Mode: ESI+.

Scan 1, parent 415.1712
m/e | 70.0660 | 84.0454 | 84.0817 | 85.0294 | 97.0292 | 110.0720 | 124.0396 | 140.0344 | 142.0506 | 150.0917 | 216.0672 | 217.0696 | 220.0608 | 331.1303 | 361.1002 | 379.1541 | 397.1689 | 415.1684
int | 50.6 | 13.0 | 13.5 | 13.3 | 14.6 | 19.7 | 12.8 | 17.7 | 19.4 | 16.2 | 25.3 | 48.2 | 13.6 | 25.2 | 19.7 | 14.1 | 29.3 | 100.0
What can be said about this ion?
Low-mass fragments fit 150.0917 C9H12NO+, 142.0506 C6H8NO3+, 140.0344 C6H6NO3+, 124.0396 C6H6NO2+, 110.0720 C5H8N3+, 97.0292 C5H5O2+, 85.0294 C4H5O2+, 84.0817 C5H10N+, 84.0454 C4H6NO+, 70.0660 C4H8N+. Often a marker: 110.0720 (histidine immonium), 84.0817 (lysine or pipecolate immonium), 84.0454 (glutamate or glutamine fragment); isomers are possible. Observed at 4.9 min.

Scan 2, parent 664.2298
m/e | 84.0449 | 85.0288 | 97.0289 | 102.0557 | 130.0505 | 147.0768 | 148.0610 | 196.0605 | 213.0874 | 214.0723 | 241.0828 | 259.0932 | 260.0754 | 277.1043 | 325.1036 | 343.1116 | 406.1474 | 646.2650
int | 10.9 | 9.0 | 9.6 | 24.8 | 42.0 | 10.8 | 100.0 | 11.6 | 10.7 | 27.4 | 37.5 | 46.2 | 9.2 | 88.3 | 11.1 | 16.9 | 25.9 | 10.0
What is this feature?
[M+H]+ of C25H37N5O16; a weak lead is NC(CCC(=O)NC(CCC(=O)NC(CCC(=O)O)C(=O)NC(CCC(=O)NC(CCC(=O)O)C(=O)O)C(=O)O)C(=O)O)C(=O)O or something close to it. Observed at 4.9 min.
Peaks:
  84.0449: C4H6NO+
  85.0288: C4H5O2+
  97.0289: C5H5O2+
  102.0557: C4H8NO2+
  130.0505: C5H8NO3+
  147.0768: C5H11N2O3+
  148.0610: C5H10NO4+
  196.0605: C9H10NO4+
  213.0874: C9H13N2O4+
  214.0723: C9H12NO5+
  241.0828: C10H13N2O5+
  259.0932: C10H15N2O6+
  277.1043: C10H17N2O7+
  325.1036: C14H17N2O7+
  343.1116: C9H19N4O10+
  406.1474: C15H24N3O10+
Chance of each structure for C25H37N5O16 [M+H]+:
  gamma-Glu-gamma-Glu-gamma-Glu-gamma-Glu-Glu, NC(CCC(=O)NC(CCC(=O)NC(CCC(=O)NC(CCC(=O)NC(CCC(=O)O)C(=O)O)C(=O)O)C(=O)O)C(=O)O)C(=O)O: 23%
  NC(CCC(=O)NC(CCC(=O)O)C(=O)NC(CCC(=O)NC(CCC(=O)NC(CCC(=O)O)C(=O)O)C(=O)O)C(=O)O)C(=O)O: 6%
  NC(CCC(=O)NC(CCC(=O)NC(CCC(=O)O)C(=O)NC(CCC(=O)NC(CCC(=O)O)C(=O)O)C(=O)O)C(=O)O)C(=O)O: 4%
  NC(CCC(=O)NC(CCC(=O)NC(CCC(=O)O)C(=O)NC(CCC(=O)O)C(=O)NC(CCC(=O)O)C(=O)O)C(=O)O)C(=O)O: 4%
  other: 63%

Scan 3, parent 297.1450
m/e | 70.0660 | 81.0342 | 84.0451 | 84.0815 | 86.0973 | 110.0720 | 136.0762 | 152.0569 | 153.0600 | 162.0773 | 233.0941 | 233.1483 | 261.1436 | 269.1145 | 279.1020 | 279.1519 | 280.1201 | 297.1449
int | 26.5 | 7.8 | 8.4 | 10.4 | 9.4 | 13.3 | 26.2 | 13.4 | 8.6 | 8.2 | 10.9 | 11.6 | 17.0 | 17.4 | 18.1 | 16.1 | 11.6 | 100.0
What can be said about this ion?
Ion formula probably C14H21N2O5+. A better scan would help confirm this. Observed at 4.9 min.
Peaks:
  70.0660: C4H8N+
  81.0342: C5H5O+
  84.0451: C4H6NO+
  84.0815: C5H10N+
  86.0973: C5H12N+
  136.0762: C8H10NO+
  152.0569: C4H10NO5+
  162.0773: C6H12NO4+
  233.0941: C12H13N2O3+ (C2H8O2 lost)
  269.1145: C12H17N2O5+ (C2H4 lost)
  280.1201: C14H18NO5+ (NH3 lost)
  297.1449: precursor

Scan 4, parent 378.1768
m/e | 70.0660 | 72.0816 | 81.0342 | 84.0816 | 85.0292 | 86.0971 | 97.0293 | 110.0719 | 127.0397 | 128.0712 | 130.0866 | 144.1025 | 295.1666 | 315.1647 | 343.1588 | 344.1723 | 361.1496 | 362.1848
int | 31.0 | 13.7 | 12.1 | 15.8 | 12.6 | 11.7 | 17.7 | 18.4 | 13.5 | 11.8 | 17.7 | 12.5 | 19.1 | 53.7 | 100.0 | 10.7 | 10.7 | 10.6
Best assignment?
Ion formula probably C16H28NO9+. A better scan would help confirm this. Observed at 4.9 min.

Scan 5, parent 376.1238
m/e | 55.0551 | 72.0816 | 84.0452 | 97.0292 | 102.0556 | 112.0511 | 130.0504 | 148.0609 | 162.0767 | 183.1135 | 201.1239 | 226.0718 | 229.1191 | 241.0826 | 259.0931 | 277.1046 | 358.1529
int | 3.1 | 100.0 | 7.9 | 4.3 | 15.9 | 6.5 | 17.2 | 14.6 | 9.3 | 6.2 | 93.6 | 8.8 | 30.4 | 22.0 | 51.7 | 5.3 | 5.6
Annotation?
Ion formula probably C15H22NO10+. This spectrum alone may not be enough to confirm it. Much of the strong signal is not assigned to this ion. Observed at 4.9 min.

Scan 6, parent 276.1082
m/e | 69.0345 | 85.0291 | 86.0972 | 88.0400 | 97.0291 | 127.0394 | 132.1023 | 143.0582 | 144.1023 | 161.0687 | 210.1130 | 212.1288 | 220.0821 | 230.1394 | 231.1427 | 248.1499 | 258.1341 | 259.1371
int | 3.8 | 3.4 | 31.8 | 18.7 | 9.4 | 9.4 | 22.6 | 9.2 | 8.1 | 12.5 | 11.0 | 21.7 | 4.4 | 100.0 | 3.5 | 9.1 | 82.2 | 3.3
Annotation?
Low-mass fragments fit 144.1023 C7H14NO2+, 132.1023 C6H14NO2+, 127.0394 C6H7O3+, 97.0291 C5H5O2+, 88.0400 C3H6NO2+, 86.0972 C5H12N+. Often a marker: 86.0972 (leucine or isoleucine immonium); isomers are possible. Observed at 4.9 min.

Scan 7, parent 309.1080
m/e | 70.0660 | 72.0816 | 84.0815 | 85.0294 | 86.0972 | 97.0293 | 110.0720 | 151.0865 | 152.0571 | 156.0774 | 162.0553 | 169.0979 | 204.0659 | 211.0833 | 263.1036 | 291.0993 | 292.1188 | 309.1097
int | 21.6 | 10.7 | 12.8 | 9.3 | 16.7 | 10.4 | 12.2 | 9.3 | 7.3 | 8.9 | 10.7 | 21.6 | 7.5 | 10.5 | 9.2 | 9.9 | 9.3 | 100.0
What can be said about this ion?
Ion formula probably C14H17N2O6+. Observed at 4.9 min.
Peaks:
  70.0660: C4H8N+
  72.0816: C4H10N+
  84.0815: C5H10N+
  85.0294: C4H5O2+
  86.0972: C5H12N+
  97.0293: C5H5O2+
  151.0865: C8H11N2O+
  162.0553: C9H8NO2+
  169.0979: C8H13N2O2+
  204.0659: C11H10NO3+
  263.1036: C13H15N2O4+ (CH2O2 lost)
  291.0993: C14H15N2O5+ (H2O lost)
  309.1097: precursor

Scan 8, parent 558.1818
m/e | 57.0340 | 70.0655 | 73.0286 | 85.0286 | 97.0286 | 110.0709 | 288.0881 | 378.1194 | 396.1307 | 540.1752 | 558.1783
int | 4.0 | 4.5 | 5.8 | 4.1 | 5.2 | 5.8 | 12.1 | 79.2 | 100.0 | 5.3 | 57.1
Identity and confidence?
Losses from the precursor: C6H10O5 to 396.1307, C6H12O6 to 378.1194. Low-mass fragments fit 97.0286 C5H5O2+, 73.0286 C3H5O2+. Observed at 4.9 min.

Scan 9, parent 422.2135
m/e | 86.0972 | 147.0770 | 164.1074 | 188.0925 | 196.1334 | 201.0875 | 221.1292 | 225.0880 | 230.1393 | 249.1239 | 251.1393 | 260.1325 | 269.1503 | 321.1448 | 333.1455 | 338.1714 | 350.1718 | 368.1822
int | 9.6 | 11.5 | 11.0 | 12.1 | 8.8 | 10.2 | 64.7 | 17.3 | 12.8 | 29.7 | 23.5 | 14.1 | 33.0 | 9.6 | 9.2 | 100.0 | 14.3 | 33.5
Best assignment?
Formula candidates: C18H36N3O4S2+ (90% of fragment height). Low-mass fragments fit 147.0770 C5H11N2O3+, 86.0972 C5H12N+. Observed at 4.9 min.

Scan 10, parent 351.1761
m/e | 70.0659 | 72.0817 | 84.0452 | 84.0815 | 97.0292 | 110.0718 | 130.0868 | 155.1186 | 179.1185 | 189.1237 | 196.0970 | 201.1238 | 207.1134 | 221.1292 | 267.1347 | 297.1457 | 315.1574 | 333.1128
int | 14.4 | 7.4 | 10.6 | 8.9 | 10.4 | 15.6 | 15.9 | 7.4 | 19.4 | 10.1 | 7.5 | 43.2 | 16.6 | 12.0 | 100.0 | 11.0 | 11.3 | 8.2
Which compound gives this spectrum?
C14H27N2O8+; most likely C14H26N2O8 as [M+H]+. No structure assigned. Observed at 4.9 min.
Peaks:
  70.0659: C4H8N+
  72.0817: C4H10N+
  84.0452: C4H6NO+
  84.0815: C5H10N+
  97.0292: C5H5O2+
  130.0868: C6H12NO2+
  155.1186: C8H15N2O+
  179.1185: C10H15N2O+
  189.1237: C8H17N2O3+
  201.1238: C9H17N2O3+
  207.1134: C11H15N2O2+
  221.1292: C12H17N2O2+
  267.1347: C13H19N2O4+ (CH8O4 lost)
  297.1457: C14H21N2O5+ (3 H2O lost)
  315.1574: C14H23N2O6+ (2 H2O lost)

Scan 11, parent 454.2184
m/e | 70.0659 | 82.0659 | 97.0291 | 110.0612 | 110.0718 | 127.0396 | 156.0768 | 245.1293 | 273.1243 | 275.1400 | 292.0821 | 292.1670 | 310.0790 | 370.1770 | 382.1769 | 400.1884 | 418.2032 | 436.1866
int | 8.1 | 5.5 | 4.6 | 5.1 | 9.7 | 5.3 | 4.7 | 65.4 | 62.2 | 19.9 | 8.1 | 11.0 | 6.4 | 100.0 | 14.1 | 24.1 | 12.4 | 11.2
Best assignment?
Formula candidates: C21H32N3O8+ (89% of fragment height). Losses from the precursor: 3 H2O to 400.1884, C6H10O5 to 292.1670. Low-mass fragments fit 127.0396 C6H7O3+, 110.0718 C5H8N3+, 110.0612 C6H8NO+, 82.0659 C5H8N+, 70.0659 C4H8N+. Observed at 4.9 min.

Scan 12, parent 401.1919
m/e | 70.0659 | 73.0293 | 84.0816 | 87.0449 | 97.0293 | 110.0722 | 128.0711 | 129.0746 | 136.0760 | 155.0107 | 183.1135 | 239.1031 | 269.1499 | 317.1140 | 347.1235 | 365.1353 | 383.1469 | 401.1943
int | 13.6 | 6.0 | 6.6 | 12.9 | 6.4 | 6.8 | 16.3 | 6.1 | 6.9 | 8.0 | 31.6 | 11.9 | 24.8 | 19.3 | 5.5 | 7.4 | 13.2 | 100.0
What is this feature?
Formula candidates: C18H29N2O8+ (74% of fragment height). Losses from the precursor: C5H8O4 to 269.1499. Low-mass fragments fit 136.0760 C8H10NO+, 128.0711 C6H10NO2+, 97.0293 C5H5O2+, 87.0449 C4H7O2+, 84.0816 C5H10N+, 73.0293 C3H5O2+, 70.0659 C4H8N+. Often a marker: 136.0760 (tyrosine immonium), 84.0816 (lysine or pipecolate immonium), 70.0659 (proline immonium); isomers are possible. Observed at 4.9 min.

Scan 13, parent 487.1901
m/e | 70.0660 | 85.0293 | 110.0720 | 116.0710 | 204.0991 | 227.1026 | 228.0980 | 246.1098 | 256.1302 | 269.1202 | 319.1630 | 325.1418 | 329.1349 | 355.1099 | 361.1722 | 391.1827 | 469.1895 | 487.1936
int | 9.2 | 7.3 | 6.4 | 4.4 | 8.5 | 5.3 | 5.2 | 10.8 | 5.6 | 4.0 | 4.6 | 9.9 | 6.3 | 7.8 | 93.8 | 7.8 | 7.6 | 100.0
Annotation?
Low-mass fragments fit 110.0720 C5H8N3+, 85.0293 C4H5O2+, 70.0660 C4H8N+. Observed at 4.9 min.

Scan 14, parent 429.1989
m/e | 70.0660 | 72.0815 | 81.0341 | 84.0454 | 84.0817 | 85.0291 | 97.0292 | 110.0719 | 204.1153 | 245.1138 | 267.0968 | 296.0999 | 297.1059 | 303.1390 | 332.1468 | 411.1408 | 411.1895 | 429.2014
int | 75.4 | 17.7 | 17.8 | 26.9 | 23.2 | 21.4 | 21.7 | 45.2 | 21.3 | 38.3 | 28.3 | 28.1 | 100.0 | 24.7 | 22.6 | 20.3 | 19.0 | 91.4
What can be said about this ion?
Formula candidates: C19H25N8O4+ (86% of fragment height). Losses from the precursor: H2O to 411.1895. Low-mass fragments fit 110.0719 C5H8N3+, 97.0292 C5H5O2+, 85.0291 C4H5O2+, 84.0817 C5H10N+, 84.0454 C4H6NO+, 81.0341 C5H5O+, 72.0815 C4H10N+, 70.0660 C4H8N+. Often a marker: 110.0719 (histidine immonium), 84.0817 (lysine or pipecolate immonium), 84.0454 (glutamate or glutamine fragment); isomers are possible. Observed at 4.9 min.

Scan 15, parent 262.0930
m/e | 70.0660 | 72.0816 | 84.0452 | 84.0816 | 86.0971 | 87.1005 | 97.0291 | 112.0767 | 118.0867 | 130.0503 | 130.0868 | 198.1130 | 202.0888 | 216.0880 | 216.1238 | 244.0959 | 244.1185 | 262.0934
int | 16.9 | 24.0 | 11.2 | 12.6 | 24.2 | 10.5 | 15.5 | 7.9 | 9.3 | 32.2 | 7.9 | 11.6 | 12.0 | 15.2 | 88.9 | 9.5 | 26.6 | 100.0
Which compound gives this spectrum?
Ion formula probably C10H16NO7+. Observed at 4.9 min.
Peaks:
  70.0660: C4H8N+
  72.0816: C4H10N+
  84.0452: C4H6NO+
  84.0816: C5H10N+
  86.0971: C5H12N+
  97.0291: C5H5O2+
  112.0767: C6H10NO+
  118.0867: C5H12NO2+
  130.0503: C5H8NO3+
  130.0868: C6H12NO2+
  216.0880: C9H14NO5+ (CH2O2 lost)
  262.0934: precursor

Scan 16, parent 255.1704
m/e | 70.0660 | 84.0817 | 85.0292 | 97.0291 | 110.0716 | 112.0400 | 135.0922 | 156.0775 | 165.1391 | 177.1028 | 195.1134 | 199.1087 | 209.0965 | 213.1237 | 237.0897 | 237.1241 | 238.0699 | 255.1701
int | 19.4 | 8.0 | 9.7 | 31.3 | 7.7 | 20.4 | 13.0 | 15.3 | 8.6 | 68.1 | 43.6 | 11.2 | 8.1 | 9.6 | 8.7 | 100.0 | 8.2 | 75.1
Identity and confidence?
Losses from the precursor: C4H8 to 199.1087. Low-mass fragments fit 165.1391 C10H17N2+, 135.0922 C8H11N2+, 112.0400 C5H6NO2+, 97.0291 C5H5O2+, 85.0292 C4H5O2+, 84.0817 C5H10N+, 70.0660 C4H8N+. Often a marker: 70.0660 (proline immonium); isomers are possible. Observed at 4.9 min.

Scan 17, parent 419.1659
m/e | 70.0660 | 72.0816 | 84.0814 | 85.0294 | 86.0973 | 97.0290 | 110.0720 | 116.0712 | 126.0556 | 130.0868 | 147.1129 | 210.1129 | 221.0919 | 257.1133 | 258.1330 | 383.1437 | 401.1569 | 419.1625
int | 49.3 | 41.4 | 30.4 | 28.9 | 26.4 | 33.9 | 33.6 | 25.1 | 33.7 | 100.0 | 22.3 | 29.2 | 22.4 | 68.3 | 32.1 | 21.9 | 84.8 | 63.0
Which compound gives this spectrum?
Losses from the precursor: H2O to 401.1569, C6H10O5 to 257.1133. Low-mass fragments fit 147.1129 C6H15N2O2+, 130.0868 C6H12NO2+, 126.0556 C6H8NO2+, 116.0712 C5H10NO2+, 110.0720 C5H8N3+, 97.0290 C5H5O2+, 86.0973 C5H12N+, 85.0294 C4H5O2+, 84.0814 C5H10N+, 72.0816 C4H10N+, 70.0660 C4H8N+. Often a marker: 110.0720 (histidine immonium), 86.0973 (leucine or isoleucine immonium), 84.0814 (lysine or pipecolate immonium); isomers are possible. Observed at 4.9 min.

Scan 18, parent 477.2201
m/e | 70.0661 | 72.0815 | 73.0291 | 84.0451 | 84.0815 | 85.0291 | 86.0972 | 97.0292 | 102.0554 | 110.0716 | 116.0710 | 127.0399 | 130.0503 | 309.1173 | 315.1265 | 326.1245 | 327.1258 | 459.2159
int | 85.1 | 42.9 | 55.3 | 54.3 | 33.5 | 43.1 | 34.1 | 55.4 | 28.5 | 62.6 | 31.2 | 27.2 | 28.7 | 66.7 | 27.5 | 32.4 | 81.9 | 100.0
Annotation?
Low-mass fragments fit 130.0503 C5H8NO3+, 127.0399 C6H7O3+, 116.0710 C5H10NO2+, 110.0716 C5H8N3+, 102.0554 C4H8NO2+, 97.0292 C5H5O2+, 86.0972 C5H12N+, 85.0291 C4H5O2+, 84.0815 C5H10N+, 84.0451 C4H6NO+, 73.0291 C3H5O2+, 72.0815 C4H10N+, 70.0661 C4H8N+. Often a marker: 110.0716 (histidine immonium), 86.0972 (leucine or isoleucine immonium), 84.0815 (lysine or pipecolate immonium); isomers are possible. Observed at 4.9 min.

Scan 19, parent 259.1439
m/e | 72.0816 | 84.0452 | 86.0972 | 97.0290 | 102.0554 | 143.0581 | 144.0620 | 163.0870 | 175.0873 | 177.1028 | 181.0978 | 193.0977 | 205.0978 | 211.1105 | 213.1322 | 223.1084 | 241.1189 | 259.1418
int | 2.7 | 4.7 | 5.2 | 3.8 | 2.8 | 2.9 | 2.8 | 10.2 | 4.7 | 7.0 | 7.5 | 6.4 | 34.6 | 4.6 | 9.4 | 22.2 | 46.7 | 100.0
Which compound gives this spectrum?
Losses from the precursor: C6H6 to 181.0978. Low-mass fragments fit 102.0554 C4H8NO2+, 97.0290 C5H5O2+, 86.0972 C5H12N+, 84.0452 C4H6NO+, 72.0816 C4H10N+. Observed at 4.9 min.

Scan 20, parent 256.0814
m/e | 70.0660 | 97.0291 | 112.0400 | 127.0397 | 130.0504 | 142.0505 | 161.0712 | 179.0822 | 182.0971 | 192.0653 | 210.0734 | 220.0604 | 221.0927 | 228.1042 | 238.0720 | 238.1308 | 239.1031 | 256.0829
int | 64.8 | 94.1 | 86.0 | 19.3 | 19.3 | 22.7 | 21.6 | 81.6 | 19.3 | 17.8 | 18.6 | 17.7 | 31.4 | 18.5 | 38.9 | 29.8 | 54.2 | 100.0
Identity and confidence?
Ion formula probably C11H14NO6+. This ion alone may not settle the call. Observed at 4.9 min.
Peaks:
  70.0660: C4H8N+
  97.0291: C5H5O2+
  112.0400: C5H6NO2+
  127.0397: C6H7O3+
  130.0504: C5H8NO3+
  142.0505: C6H8NO3+
  238.0720: C11H12NO5+ (H2O lost)
  256.0829: precursor

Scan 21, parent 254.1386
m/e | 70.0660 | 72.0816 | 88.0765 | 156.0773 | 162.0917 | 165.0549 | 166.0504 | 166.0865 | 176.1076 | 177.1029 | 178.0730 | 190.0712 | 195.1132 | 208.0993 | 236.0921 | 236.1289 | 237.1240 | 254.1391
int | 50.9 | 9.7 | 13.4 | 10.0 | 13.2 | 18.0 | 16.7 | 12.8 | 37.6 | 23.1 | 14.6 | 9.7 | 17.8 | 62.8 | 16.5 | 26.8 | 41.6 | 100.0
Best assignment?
Ion formula C13H20NO4+; adduct and structure open. Observed at 4.9 min.
Peaks:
  70.0660: C4H8N+
  72.0816: C4H10N+
  88.0765: C4H10NO+
  162.0917: C10H12NO+ (C3H8O3 lost)
  165.0549: C9H9O3+ (C4H11NO lost)
  166.0504: C8H8NO3+ (C5H12O lost)
  166.0865: C9H12NO2+ (C4H8O2 lost)
  176.1076: C11H14NO+ (C2H6O3 lost)
  236.1289: C13H18NO3+ (H2O lost)
  254.1391: precursor

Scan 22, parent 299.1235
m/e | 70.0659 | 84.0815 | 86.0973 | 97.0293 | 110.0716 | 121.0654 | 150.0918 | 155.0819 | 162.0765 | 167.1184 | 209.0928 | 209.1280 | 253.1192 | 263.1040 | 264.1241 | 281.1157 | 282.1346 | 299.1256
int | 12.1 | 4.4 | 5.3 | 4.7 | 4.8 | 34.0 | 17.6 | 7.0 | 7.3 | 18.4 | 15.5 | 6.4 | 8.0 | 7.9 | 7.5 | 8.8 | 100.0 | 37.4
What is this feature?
Ion formula probably C13H19N2O6+. This ion alone may not settle the call. Observed at 4.9 min.

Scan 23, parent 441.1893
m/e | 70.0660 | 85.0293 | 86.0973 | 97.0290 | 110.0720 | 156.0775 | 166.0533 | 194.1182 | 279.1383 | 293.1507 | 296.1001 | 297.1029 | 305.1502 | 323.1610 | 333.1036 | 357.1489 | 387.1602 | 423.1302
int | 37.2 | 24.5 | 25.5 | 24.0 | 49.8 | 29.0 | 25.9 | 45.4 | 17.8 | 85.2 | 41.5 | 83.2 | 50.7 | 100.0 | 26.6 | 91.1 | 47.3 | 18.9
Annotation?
Losses from the precursor: 3 H2O to 387.1602, C6H10O5 to 279.1383. Low-mass fragments fit 156.0775 C6H10N3O2+, 110.0720 C5H8N3+, 97.0290 C5H5O2+, 86.0973 C5H12N+, 85.0293 C4H5O2+, 70.0660 C4H8N+. Often a marker: 110.0720 (histidine immonium), 86.0973 (leucine or isoleucine immonium), 70.0660 (proline immonium); isomers are possible. Observed at 4.9 min.

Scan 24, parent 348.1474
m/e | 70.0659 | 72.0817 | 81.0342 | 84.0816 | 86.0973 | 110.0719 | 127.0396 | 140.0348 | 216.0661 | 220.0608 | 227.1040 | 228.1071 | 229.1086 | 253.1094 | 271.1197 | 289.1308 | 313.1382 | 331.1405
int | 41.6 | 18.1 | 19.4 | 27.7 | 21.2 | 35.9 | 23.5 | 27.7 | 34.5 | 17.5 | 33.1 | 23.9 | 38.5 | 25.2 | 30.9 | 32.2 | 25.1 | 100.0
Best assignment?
Low-mass fragments fit 140.0348 C6H6NO3+, 127.0396 C6H7O3+, 110.0719 C5H8N3+, 86.0973 C5H12N+, 84.0816 C5H10N+, 81.0342 C5H5O+, 72.0817 C4H10N+, 70.0659 C4H8N+. Often a marker: 110.0719 (histidine immonium), 86.0973 (leucine or isoleucine immonium), 84.0816 (lysine or pipecolate immonium); isomers are possible. Observed at 4.9 min.

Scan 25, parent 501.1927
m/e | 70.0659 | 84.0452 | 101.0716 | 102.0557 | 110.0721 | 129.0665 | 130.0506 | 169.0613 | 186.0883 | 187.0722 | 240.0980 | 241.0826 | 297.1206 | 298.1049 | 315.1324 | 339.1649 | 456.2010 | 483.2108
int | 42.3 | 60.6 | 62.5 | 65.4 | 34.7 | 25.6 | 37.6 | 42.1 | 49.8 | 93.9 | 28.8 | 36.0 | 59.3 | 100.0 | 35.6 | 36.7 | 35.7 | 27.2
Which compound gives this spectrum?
Low-mass fragments fit 169.0613 C7H9N2O3+, 130.0506 C5H8NO3+, 129.0665 C5H9N2O2+, 110.0721 C5H8N3+, 102.0557 C4H8NO2+, 101.0716 C4H9N2O+, 84.0452 C4H6NO+, 70.0659 C4H8N+. Often a marker: 110.0721 (histidine immonium), 84.0452 (glutamate or glutamine fragment), 70.0659 (proline immonium); isomers are possible. Observed at 4.9 min.

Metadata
Source given for the study: cereal vinegar sediment (food)
Mass spectrometer: Q Exactive HF-X
Material: cereal vinegar sediment
Method: positive mode, HSS T3, Q Exactive HF-X
Extract: 80% methanol
Study: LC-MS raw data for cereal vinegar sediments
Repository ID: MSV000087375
